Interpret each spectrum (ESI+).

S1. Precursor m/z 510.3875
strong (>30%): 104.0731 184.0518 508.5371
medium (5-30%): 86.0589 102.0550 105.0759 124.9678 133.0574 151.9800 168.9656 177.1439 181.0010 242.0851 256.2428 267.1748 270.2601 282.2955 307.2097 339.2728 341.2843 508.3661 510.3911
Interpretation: Fragments with one fitting formula: 102.0550 C4H8NO2+, 86.0589 C4H8NO+. Retention time: 6.3 min.

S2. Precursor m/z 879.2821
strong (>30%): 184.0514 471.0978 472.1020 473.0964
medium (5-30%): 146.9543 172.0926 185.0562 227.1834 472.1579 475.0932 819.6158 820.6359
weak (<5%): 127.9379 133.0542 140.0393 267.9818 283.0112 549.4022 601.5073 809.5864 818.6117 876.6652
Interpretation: Ion formula probably C46H48NaO16+. Retention time: 7.1 min.
Assigned peaks: 184.0514 C12H8O2+•; 146.9543 CNaO7+

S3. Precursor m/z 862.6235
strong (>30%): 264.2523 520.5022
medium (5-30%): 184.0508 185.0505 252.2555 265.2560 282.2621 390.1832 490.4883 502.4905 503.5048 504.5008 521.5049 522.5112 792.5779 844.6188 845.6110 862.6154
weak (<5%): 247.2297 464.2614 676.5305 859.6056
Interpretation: The ion is C46H88NO13+. A better scan would help confirm this. Retention time: 6.9 min.

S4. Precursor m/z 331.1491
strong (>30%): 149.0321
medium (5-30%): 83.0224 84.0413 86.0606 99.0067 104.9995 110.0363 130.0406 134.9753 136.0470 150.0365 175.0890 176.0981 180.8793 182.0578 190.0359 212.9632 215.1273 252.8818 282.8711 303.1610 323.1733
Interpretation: Fragments with one fitting formula: 86.0606 C4H8NO+. Retention time: 1.3 min.

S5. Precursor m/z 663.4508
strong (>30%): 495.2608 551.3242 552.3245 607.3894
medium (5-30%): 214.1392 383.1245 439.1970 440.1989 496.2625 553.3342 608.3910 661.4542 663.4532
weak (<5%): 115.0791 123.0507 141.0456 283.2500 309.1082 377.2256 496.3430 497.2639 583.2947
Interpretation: The ion is C42H64O4P+. A better scan would help confirm this. Some main peaks are unassigned, so the spectrum may be mixed. Retention time: 7.2 min.

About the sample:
Sample origin: Homo sapiens
Instrument: maXis
Sample: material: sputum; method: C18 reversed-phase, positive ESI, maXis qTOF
Dataset: Cross Sectional CF Sputum Samples
